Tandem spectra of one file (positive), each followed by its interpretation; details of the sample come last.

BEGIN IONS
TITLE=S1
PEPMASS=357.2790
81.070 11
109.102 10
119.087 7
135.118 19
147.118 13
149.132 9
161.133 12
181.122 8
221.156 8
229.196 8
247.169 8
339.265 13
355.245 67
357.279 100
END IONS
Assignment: The ion is C24H37O2+. Elutes at 6.4 min.

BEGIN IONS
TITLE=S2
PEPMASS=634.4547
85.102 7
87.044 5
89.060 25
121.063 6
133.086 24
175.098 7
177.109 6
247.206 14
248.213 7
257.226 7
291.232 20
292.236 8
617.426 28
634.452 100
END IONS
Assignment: Tentatively Nonoxynol-9, CCCCCCCCCc1ccc(OCCOCCOCCOCCOCCOCCOCCOCCOCCO)cc1 (C33H60O10, [M+NH4]+). Class: Phenol ethers. Elutes at 6.4 min.
Peaks: 85.102 C6H13+ | 87.044 C4H7O2+ | 89.060 C4H9O2+ | 133.086 C6H13O3+ | 247.206 C17H27O+ | 257.226 C19H29+ | 291.232 C19H31O2+ | 617.426 C33H61O10+ loss of NH3 | 634.452 C33H64NO10+ (precursor)
Possible structures for C33H60O10 [M+NH4]+ (probability): Nonoxynol-9, CCCCCCCCCc1ccc(OCCOCCOCCOCCOCCOCCOCCOCCOCCO)cc1: 0.62 | CCCCCCC(C)(C)c1ccc(OCCOCCOCCOCCOCCOCCOCCOCCOCCO)cc1: 0.07 | CCC(C)CCC(CC)c1ccc(OCCOCCOCCOCCOCCOCCOCCOCCOCCO)cc1: 0.06 | CCC(C)CC(C)(CC)c1ccc(OCCOCCOCCOCCOCCOCCOCCOCCOCCO)cc1: 0.04 | other: 0.21

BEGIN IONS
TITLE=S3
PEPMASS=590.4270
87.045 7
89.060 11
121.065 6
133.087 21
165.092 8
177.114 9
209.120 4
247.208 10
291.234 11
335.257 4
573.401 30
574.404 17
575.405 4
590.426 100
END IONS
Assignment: [M+NH4]+ of C31H56O9; a weak lead is CCCCCCCCCc1ccc(OCCOCCOCCOCCOCCOCCOCCOCCO)cc1 or something close to it. Elutes at 6.4 min.
Peaks: 87.045 C4H7O2+ | 121.065 C8H9O+ | 165.092 C10H13O2+ | 209.120 C15H15N+• | 291.234 C19H31O2+ | 573.401 C31H57O9+ loss of NH3 | 590.426 C31H60NO9+ (precursor)
Possible structures for C31H56O9 [M+NH4]+ (probability): CCCCCCC(C)(C)c1ccc(OCCOCCOCCOCCOCCOCCOCCOCCO)cc1: 0.19 | CCCCCCCCCc1ccc(OCCOCCOCCOCCOCCOCCOCCOCCO)cc1: 0.18 | other: 0.63

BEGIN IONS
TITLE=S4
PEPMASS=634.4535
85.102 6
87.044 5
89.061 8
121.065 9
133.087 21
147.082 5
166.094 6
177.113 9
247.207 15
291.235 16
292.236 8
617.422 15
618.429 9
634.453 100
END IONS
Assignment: Tentatively Nonoxynol-9, CCCCCCCCCc1ccc(OCCOCCOCCOCCOCCOCCOCCOCCOCCO)cc1 (C33H60O10, [M+NH4]+). Elutes at 6.4 min.

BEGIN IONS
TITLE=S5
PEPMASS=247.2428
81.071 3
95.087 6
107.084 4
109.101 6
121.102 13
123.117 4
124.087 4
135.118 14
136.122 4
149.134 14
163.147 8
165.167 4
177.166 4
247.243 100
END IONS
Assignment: The ion is C18H31+. This scan alone may not settle the call. Elutes at 6.5 min.
Peaks: 81.071 C6H9+ | 109.101 C8H13+ | 121.102 C9H13+ | 123.117 C9H15+ | 135.118 C10H15+ | 149.134 C11H17+ loss of C7H14 | 247.243 C18H31+ (precursor)

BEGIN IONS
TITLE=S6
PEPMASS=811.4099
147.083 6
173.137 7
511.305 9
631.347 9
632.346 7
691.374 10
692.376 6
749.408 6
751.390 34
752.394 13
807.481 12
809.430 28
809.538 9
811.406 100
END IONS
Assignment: Losses from the precursor: C2H4O2 to 751.390, C6H12O6 to 631.347. No formula scored well. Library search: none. Elutes at 6.5 min.

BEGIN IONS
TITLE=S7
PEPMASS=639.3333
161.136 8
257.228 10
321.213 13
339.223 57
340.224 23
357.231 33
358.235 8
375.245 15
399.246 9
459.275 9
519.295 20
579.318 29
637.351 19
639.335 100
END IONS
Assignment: Best ion formula, uncertain: C31H52NaO12+. This scan alone may not settle the call. Elutes at 6.5 min.

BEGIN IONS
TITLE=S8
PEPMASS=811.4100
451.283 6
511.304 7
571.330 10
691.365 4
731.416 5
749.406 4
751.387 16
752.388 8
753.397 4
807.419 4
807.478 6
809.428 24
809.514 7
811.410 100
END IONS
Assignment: Best ion formula, uncertain: C41H63O16+. This scan alone may not settle the call. Elutes at 6.5 min.

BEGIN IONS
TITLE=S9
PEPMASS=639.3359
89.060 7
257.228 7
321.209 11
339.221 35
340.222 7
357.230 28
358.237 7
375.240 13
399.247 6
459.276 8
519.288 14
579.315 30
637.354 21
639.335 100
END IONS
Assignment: Best ion formula, uncertain: C31H52NaO12+. This scan alone may not settle the call. Elutes at 6.5 min.

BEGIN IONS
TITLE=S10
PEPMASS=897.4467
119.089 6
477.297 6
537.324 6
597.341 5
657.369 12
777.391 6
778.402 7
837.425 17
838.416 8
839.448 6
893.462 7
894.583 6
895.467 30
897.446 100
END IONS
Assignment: Best ion formula, uncertain: C43H70NaO18+. This scan alone may not settle the call. Elutes at 6.5 min.
Peaks: 477.297 C29H42NaO4+ | 537.324 C24H50NaO11+ | 597.341 C33H50NaO8+ | 778.402 C37H62O17+• | 837.425 C41H66NaO16+ loss of C2H4O2 | 839.448 C43H67O16+ loss of H3NaO2 | 897.446 C43H70NaO18+ (precursor)

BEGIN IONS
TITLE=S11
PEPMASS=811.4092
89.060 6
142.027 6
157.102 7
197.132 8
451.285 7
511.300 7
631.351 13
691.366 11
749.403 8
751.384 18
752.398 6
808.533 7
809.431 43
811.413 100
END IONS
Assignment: Best ion formula, uncertain: C39H64NaO16+. This scan alone may not settle the call. Elutes at 6.5 min.

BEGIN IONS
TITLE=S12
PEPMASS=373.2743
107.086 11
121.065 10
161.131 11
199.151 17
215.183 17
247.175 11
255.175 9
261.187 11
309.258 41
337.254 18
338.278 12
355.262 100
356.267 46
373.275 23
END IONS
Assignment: The ion is C24H37O3+. Elutes at 6.6 min.

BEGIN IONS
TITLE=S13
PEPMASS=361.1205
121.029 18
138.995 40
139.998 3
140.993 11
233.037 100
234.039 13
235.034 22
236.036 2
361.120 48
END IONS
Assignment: Likely Fenofibrate, CC(C)OC(=O)C(C)(C)Oc1ccc(C(=O)c2ccc(Cl)cc2)cc1 (C20H21ClO4, [M+H]+). Class: Benzene and substituted derivatives. Elutes at 6.6 min.
Peaks: 121.029 C7H5O2+ | 138.995 C7H4ClO+ | 233.037 C13H10ClO2+ | 361.120 C20H22ClO4+ (precursor)
Possible structures for C20H21ClO4 [M+H]+ (probability): Fenofibrate, CC(C)OC(=O)C(C)(C)Oc1ccc(C(=O)c2ccc(Cl)cc2)cc1: 0.86 | propyl 2-[4-(4-chlorobenzoyl)phenoxy]-2-methylpropanoate, CCCOC(=O)C(C)(C)Oc1ccc(C(=O)c2ccc(Cl)cc2)cc1: 0.06 | other: 0.08

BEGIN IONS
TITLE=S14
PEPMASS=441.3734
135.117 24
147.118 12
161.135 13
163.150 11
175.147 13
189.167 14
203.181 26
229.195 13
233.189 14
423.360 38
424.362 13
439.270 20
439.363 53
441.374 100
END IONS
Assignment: The ion is C30H49O2+. This scan alone may not settle the call. Elutes at 6.6 min.

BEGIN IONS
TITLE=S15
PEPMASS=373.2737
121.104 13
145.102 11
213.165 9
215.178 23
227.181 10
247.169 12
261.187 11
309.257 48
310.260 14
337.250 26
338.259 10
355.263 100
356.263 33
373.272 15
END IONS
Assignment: The ion is C24H37O3+. This scan alone may not settle the call. Elutes at 6.6 min.
Peaks: 145.102 C11H13+ | 213.165 C16H21+ | 227.181 C17H23+ | 247.169 C16H23O2+ | 261.187 C17H25O2+ | 309.257 C23H33+ loss of CH2O2 + H2O | 355.263 C24H35O2+ loss of H2O | 373.272 C24H37O3+ (precursor)

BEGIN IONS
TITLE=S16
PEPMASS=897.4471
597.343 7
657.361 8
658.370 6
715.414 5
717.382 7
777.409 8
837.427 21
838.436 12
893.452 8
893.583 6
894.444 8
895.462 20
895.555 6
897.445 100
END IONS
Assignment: Best ion formula, uncertain: C43H70NaO18+. This scan alone may not settle the call. Elutes at 6.6 min.
Peaks: 597.343 C33H50NaO8+ | 657.361 C35H54NaO10+ | 658.370 C35H55NaO10+• | 715.414 C33H63O16+ | 717.382 C37H58NaO12+ | 837.427 C41H66NaO16+ loss of C2H4O2 | 897.445 C43H70NaO18+ (precursor)

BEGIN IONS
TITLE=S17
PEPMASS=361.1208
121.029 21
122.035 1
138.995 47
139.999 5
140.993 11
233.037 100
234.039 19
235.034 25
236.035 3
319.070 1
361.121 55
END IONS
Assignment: Likely Fenofibrate, CC(C)OC(=O)C(C)(C)Oc1ccc(C(=O)c2ccc(Cl)cc2)cc1 (C20H21ClO4, [M+H]+). Class: Benzene and substituted derivatives. Elutes at 6.6 min.
Peaks: 121.029 C7H5O2+ | 138.995 C7H4ClO+ | 233.037 C13H10ClO2+ | 361.121 C20H22ClO4+ (precursor)
Possible structures for C20H21ClO4 [M+H]+ (probability): Fenofibrate, CC(C)OC(=O)C(C)(C)Oc1ccc(C(=O)c2ccc(Cl)cc2)cc1: 0.86 | propyl 2-[4-(4-chlorobenzoyl)phenoxy]-2-methylpropanoate, CCCOC(=O)C(C)(C)Oc1ccc(C(=O)c2ccc(Cl)cc2)cc1: 0.06 | other: 0.08

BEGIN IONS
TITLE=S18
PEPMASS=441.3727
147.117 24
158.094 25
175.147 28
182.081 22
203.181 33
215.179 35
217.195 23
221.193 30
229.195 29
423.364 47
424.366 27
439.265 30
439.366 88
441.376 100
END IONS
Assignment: The ion is C30H49O2+. Elutes at 6.6 min.

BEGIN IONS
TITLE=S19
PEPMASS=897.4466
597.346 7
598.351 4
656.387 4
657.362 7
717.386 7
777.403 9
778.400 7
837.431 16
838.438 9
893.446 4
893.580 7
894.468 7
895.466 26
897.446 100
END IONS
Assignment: Best ion formula, uncertain: C43H70NaO18+. This scan alone may not settle the call. Elutes at 6.6 min.
Peaks: 597.346 C26H54NaO13+ | 598.351 C33H51NaO8+• | 657.362 C35H54NaO10+ | 717.386 C37H58NaO12+ | 777.403 C39H62NaO14+ | 837.431 C43H65O16+ loss of H5NaO2 | 897.446 C43H70NaO18+ (precursor)

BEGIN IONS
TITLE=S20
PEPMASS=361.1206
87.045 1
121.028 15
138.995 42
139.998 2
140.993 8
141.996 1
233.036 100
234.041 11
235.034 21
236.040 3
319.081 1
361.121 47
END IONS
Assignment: Likely Fenofibrate, CC(C)OC(=O)C(C)(C)Oc1ccc(C(=O)c2ccc(Cl)cc2)cc1 (C20H21ClO4, [M+H]+). Elutes at 6.6 min.
Peaks: 121.028 C7H5O2+ | 138.995 C7H4ClO+ | 233.036 C13H10ClO2+ | 361.121 C20H22ClO4+ (precursor)
Possible structures for C20H21ClO4 [M+H]+ (probability): Fenofibrate, CC(C)OC(=O)C(C)(C)Oc1ccc(C(=O)c2ccc(Cl)cc2)cc1: 0.86 | propyl 2-[4-(4-chlorobenzoyl)phenoxy]-2-methylpropanoate, CCCOC(=O)C(C)(C)Oc1ccc(C(=O)c2ccc(Cl)cc2)cc1: 0.06 | other: 0.08

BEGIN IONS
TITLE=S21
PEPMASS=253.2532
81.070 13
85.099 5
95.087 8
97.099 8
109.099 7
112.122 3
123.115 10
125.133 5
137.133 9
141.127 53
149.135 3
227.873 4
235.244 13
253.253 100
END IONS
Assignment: Best ion formula, uncertain: C17H33O+. This scan alone may not settle the call. Elutes at 6.6 min.
Peaks: 81.070 C6H9+ | 125.133 C9H17+ | 137.133 C10H17+ | 141.127 C9H17O+ | 253.253 C17H33O+ (precursor)

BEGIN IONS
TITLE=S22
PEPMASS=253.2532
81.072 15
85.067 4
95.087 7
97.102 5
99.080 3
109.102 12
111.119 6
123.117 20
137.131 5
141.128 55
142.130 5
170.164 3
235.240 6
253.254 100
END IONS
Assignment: C17H33O+; most likely C17H32O as [M+H]+. No structure assigned. This scan alone may not settle the call. Elutes at 6.6 min.
Peaks: 99.080 C6H11O+ | 109.102 C8H13+ | 123.117 C9H15+ | 141.128 C9H17O+ | 253.254 C17H33O+ (precursor)
Possible structures for C17H32O [M+H]+ (probability): heptadec-16-en-7-one, C=CCCCCCCCCC(=O)CCCCCC: 0.13 | Siphonarienone, CCCC(C)CC(C)CC(C)C=C(C)C(=O)CC: 0.11 | heptadec-6-en-2-one, CCCCCCCCCCC=CCCCC(C)=O: 0.04 | 1,16-Heptadecadien-3-one, C=CCCCCCCCCCCCCC(=O)CC: 0.04 | other: 0.68

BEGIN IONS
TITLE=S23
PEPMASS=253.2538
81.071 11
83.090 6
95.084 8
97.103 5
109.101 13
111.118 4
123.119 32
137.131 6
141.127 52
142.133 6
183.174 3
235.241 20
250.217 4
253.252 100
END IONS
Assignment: The ion is C17H33O+. This scan alone may not settle the call. Elutes at 6.7 min.

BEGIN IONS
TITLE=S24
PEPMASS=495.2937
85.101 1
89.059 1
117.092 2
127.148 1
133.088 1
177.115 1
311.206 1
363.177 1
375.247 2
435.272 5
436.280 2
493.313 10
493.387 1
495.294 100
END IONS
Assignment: Best ion formula, uncertain: C25H44NaO8+. Elutes at 6.7 min.

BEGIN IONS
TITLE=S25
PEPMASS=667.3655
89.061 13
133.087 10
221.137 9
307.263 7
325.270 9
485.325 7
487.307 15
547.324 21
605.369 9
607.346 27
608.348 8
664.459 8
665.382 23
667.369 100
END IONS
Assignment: Losses from the precursor: C2H4O2 to 607.346. Fragments with one fitting formula: 133.087 C6H13O3+, 89.061 C4H9O2+. No formula scored well. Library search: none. Elutes at 6.7 min.

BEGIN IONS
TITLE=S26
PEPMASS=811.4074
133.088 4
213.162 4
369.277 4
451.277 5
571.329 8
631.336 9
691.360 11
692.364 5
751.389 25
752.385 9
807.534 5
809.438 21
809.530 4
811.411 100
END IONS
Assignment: Best ion formula, uncertain: C41H63O16+. This scan alone may not settle the call. Elutes at 6.7 min.

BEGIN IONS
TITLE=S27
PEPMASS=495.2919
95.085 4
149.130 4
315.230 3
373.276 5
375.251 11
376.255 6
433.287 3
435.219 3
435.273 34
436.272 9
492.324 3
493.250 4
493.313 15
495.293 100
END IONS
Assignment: Best ion formula, uncertain: C25H44NaO8+. Elutes at 6.7 min.
Peaks: 315.230 C19H32NaO2+ | 373.276 C24H37O3+ | 375.251 C21H36NaO4+ | 435.273 C23H40NaO6+ loss of C2H4O2 | 495.293 C25H44NaO8+ (precursor)

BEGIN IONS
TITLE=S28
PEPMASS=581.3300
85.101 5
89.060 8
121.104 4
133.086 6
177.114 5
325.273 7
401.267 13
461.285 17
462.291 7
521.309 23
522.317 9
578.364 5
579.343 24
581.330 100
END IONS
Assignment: Best ion formula, uncertain: C29H50NaO10+. This scan alone may not settle the call. Elutes at 6.7 min.

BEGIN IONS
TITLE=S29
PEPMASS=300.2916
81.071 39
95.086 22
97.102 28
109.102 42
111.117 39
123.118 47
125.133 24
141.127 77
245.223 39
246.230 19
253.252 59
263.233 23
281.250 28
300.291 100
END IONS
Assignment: The ion is C18H38NO2+. This scan alone may not settle the call. Elutes at 6.7 min.

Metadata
Source: Homo sapiens
Acquired on: maXis impact HD
Method: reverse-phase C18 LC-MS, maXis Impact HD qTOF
Extract: 90% ethanol-water
Material: stool (fecal swab)
Study: American Gut Phase 1 - Metabolomics
Accession: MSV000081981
